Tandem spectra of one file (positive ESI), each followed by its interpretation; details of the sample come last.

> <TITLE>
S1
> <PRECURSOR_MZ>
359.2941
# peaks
(147.1152, 33.1%) (149.1314, 100.0%) (161.1313, 22.5%)
(163.1474, 46.1%) (175.1478, 16.5%) (177.1622, 21.9%)
(187.1479, 20.3%)(C14H19+) (195.1367, 24.5%)(C12H19O2+) (249.1835, 18.8%)(C16H25O2+)
(359.2930, 34.6%)(C24H39O2+ (precursor))
Annotation: [M+H-H2O]+ of C24H40O3; a weak lead is Lithocholic acid, CC(CCC(=O)O)C1CCC2C3CCC4CC(O)CCC4(C)C3CCC12C or something close to it. Retention 3.1 min.

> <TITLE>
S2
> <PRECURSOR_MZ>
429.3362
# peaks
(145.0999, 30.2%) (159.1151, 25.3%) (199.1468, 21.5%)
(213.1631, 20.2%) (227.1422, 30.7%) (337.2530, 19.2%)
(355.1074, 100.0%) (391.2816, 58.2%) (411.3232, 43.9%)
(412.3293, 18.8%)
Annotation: Ion formula C28H45O3+; adduct and structure open. A better scan would help confirm this. Much of the strong signal is not assigned to this ion. Retention 3.1 min.

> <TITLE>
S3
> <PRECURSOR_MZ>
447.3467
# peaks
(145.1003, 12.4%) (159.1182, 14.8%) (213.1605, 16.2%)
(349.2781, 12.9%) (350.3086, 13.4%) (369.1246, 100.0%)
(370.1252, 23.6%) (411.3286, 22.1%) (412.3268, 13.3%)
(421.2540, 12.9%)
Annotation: Tentative composition C28H47O4+. Much of the strong signal is not assigned to this ion. Retention 3.1 min.

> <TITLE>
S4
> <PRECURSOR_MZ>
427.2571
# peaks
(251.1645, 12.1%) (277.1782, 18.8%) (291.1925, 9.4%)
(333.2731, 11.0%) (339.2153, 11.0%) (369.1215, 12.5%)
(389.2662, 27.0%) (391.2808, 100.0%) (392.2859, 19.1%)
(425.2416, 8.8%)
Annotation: Mass differences fit HCl to 391.2808. Formula: undetermined. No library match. Retention 3.1 min.

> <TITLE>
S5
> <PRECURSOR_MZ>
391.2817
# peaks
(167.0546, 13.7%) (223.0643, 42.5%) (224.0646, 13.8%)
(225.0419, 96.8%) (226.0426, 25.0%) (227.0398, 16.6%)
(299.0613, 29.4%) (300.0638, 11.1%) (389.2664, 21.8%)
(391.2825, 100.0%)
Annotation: Reads as siloxane background ion. Retention 3.2 min.

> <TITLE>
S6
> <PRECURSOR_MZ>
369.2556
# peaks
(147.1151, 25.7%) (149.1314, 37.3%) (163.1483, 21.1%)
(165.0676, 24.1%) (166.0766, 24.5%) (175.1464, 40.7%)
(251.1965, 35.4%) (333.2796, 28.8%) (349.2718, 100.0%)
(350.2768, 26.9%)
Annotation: Formula: undetermined. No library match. Retention 3.3 min.

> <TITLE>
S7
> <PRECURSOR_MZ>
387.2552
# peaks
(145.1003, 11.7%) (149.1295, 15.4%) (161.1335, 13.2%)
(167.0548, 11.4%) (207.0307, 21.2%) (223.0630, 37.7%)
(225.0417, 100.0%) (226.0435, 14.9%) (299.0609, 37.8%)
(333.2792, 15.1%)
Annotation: Reads as siloxane background ion. Retention 3.3 min.

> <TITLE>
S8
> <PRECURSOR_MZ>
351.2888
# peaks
(147.1160, 26.5%) (149.1324, 33.4%) (151.1110, 47.3%)
(161.1335, 17.4%) (163.1488, 20.5%) (165.1265, 18.6%)(C11H17O+)
(175.1474, 17.5%) (315.2670, 20.8%)(C22H35O+ (2 H2O lost)) (333.2772, 57.0%)
(349.2734, 100.0%)
Annotation: Ion formula C22H39O3+; adduct and structure open. Retention 3.4 min.

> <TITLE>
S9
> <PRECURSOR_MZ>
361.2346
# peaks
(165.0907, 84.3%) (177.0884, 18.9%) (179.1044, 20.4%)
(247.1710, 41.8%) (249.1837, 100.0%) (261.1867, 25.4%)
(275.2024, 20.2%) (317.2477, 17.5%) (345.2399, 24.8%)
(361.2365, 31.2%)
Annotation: Formula: undetermined. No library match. Retention 3.5 min.

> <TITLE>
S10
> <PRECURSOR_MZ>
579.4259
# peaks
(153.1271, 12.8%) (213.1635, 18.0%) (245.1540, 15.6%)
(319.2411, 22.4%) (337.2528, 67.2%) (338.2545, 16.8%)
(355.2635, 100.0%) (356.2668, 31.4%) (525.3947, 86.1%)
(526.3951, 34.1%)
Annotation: C34H59O7+; most likely C34H58O7 as [M+H]+. No structure assigned. Much of the strong signal is not assigned to this ion. Retention 3.5 min.

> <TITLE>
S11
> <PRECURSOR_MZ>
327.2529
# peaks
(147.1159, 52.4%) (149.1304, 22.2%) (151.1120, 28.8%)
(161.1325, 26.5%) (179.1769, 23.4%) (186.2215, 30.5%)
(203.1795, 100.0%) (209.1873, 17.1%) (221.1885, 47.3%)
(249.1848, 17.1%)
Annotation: C19H35O4+; most likely C19H34O4 as [M+H]+. No structure assigned. Retention 3.7 min.

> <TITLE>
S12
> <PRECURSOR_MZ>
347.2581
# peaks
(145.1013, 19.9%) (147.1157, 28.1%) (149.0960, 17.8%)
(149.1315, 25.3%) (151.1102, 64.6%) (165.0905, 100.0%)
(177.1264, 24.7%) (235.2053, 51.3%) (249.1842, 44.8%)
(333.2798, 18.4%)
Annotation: Low-mass fragments fit 149.0960 C10H13O+. Formula: undetermined. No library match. Retention 3.8 min.

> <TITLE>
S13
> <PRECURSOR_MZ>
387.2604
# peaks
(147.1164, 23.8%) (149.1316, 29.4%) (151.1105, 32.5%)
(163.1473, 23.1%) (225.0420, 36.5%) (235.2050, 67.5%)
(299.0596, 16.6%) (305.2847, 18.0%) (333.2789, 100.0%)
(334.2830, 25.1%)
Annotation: Formula: undetermined. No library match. Retention 3.8 min.

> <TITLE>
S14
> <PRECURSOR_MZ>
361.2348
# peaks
(147.1182, 3.4%) (165.0891, 11.7%)(C8H14NaO2+) (179.1073, 3.7%)(C11H15O2+)
(189.1301, 3.4%) (247.1682, 3.7%)(C16H23O2+) (249.1813, 4.8%)(C14H26NaO2+)
(261.1853, 4.0%)(C17H25O2+) (317.2460, 5.1%)(C19H34NaO2+ (CO2 lost)) (345.2441, 10.5%)
(361.2352, 100.0%)(C20H34NaO4+ (precursor))
Annotation: Tentative composition C20H34NaO4+. Retention 3.9 min.

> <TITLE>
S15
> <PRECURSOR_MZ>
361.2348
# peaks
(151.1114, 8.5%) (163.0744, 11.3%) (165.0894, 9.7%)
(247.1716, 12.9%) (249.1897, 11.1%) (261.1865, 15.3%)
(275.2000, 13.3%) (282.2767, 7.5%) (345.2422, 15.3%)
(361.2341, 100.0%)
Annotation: Tentative composition C20H34NaO4+. A better scan would help confirm this. Retention 3.9 min.

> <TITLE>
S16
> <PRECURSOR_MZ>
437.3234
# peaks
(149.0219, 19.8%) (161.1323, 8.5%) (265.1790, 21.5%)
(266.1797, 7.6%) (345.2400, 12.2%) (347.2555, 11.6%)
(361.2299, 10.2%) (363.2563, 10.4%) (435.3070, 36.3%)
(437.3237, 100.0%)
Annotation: Formula: undetermined. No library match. Retention 3.9 min.

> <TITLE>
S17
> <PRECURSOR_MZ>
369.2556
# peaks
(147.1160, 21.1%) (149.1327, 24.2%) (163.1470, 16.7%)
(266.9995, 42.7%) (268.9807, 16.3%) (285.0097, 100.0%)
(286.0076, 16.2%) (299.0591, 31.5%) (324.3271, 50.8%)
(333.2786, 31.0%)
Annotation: Reads as metal adduct ion. Retention 4.0 min.

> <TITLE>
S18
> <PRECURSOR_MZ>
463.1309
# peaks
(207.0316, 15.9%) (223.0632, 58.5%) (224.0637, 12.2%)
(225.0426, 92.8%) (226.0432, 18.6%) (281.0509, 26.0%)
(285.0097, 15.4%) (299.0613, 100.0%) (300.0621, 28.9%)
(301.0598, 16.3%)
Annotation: Formula: undetermined. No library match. Retention 4.0 min.

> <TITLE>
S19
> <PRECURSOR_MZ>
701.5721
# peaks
(149.1320, 8.8%) (163.1479, 12.8%) (235.2054, 39.4%)(C16H27O+)
(236.2089, 8.8%) (245.1750, 13.6%)(C13H25O4+) (315.2685, 15.3%)(C22H35O+)
(333.2789, 100.0%) (334.2830, 26.6%) (349.2723, 9.0%)(C22H37O3+)
(351.2897, 12.4%)(C22H39O3+)
Annotation: Tentative composition C44H77O6+. Retention 4.0 min.

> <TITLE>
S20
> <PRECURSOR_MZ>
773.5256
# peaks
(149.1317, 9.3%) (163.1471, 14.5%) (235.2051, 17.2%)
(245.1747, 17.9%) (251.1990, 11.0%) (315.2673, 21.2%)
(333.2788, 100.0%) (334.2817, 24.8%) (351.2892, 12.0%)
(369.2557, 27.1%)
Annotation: Formula: undetermined. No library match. Retention 4.0 min.

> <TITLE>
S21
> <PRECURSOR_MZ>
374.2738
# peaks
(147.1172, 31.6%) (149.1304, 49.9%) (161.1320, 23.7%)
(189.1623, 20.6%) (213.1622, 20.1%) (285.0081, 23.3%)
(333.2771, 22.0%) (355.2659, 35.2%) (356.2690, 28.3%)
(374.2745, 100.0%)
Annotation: Formula: undetermined. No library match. Retention 4.1 min.

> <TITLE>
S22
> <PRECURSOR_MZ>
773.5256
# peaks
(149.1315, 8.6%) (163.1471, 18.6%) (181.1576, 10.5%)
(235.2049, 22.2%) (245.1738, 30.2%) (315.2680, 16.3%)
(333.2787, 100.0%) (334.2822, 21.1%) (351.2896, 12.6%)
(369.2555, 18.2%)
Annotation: Formula: undetermined. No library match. Retention 4.1 min.

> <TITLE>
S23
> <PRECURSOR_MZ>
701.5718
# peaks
(163.1474, 15.1%) (235.2045, 65.2%)(C16H27O+) (245.1745, 17.1%)(C13H25O4+)
(251.2004, 15.8%)(C16H27O2+) (282.2759, 14.0%) (315.2701, 16.6%)
(333.2788, 100.0%) (334.2823, 24.6%) (351.2883, 12.3%)(C22H39O3+)
(373.2710, 15.4%)
Annotation: Tentative composition C44H77O6+. Retention 4.1 min.

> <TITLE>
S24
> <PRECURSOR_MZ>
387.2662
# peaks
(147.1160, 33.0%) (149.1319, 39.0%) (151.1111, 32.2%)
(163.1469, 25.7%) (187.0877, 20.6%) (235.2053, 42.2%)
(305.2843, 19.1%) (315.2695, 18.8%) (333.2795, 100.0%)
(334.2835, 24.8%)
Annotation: Formula: undetermined. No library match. Retention 4.2 min.

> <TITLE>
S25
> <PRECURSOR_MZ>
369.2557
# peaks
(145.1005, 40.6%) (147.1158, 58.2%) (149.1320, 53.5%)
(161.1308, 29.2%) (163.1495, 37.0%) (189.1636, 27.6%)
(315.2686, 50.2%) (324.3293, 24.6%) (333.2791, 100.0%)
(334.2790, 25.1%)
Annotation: Formula: undetermined. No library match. Retention 4.2 min.

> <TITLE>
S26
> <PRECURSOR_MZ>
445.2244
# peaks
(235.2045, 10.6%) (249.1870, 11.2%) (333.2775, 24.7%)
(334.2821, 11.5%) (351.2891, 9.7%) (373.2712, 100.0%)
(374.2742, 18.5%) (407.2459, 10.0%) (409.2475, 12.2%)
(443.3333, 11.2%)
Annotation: Mass differences fit HCl to 409.2475. Formula: undetermined. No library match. Retention 4.3 min.

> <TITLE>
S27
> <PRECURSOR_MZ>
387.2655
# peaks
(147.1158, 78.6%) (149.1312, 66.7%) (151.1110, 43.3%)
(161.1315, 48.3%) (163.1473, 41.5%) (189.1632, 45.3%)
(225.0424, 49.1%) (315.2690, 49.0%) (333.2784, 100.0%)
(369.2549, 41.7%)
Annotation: Mass differences fit H2O to 369.2549. Formula: undetermined. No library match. Retention 4.4 min.

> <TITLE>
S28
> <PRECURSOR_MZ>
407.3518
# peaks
(147.1168, 13.6%) (149.1315, 24.0%) (151.1116, 17.9%)
(163.1479, 19.8%) (165.1259, 15.1%) (235.2050, 100.0%)(C16H27O+)
(236.2078, 18.8%) (305.2855, 18.6%) (333.2795, 79.3%)
(334.2815, 15.8%)
Annotation: C26H47O3+; most likely C26H46O3 as [M+H]+. No structure assigned. Retention 4.4 min.

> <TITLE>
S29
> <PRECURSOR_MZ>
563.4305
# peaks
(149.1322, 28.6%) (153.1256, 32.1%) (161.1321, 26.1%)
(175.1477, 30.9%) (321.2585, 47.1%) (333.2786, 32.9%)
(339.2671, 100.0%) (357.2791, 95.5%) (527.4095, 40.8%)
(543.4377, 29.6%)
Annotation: C34H59O6+; most likely C34H58O6 as [M+H]+. No structure assigned. Retention 4.5 min.

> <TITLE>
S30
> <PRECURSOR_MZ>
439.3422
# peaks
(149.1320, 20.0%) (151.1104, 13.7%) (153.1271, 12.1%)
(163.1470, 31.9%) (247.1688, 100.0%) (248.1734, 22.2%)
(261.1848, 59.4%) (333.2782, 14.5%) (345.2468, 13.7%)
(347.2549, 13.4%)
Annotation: Ion formula C26H47O5+; adduct and structure open. A better scan would help confirm this. Much of the strong signal is not assigned to this ion. Retention 4.5 min.

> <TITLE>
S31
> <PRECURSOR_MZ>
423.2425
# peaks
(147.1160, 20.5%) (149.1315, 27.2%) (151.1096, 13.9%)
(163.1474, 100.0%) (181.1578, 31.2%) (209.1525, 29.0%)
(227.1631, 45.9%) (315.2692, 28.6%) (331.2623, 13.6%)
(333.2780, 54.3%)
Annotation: Candidate ion formulas, none certain: C21H35N4O3S+ (score 0.13, explains 82%). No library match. Retention 4.5 min.

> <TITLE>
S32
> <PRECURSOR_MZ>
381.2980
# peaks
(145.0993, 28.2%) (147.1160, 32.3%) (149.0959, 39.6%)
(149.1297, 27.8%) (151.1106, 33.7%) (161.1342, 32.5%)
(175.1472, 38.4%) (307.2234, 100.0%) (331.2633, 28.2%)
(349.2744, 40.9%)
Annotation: Tentative composition C21H42NaO4+. Retention 4.6 min.

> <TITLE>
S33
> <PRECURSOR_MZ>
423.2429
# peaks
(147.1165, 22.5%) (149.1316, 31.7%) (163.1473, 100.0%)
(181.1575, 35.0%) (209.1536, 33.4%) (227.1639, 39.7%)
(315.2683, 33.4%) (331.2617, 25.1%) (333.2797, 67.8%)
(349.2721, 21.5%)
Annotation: Formula: undetermined. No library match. Retention 4.6 min.

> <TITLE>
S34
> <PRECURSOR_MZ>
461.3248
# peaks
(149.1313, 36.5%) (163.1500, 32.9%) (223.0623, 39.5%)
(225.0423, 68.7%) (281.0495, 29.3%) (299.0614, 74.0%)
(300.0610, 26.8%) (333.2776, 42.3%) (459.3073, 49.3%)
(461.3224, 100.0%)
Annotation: Formula: undetermined. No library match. Retention 4.6 min.

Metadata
Instrument: maXis
Material: synthetic acyl ester mixture with fatty acid C22:2
Method: LC-MS/MS, maXis Q-ToF, positive mode
Run type: standard
Study: Synthetic mixtures of acyl esters
Accession: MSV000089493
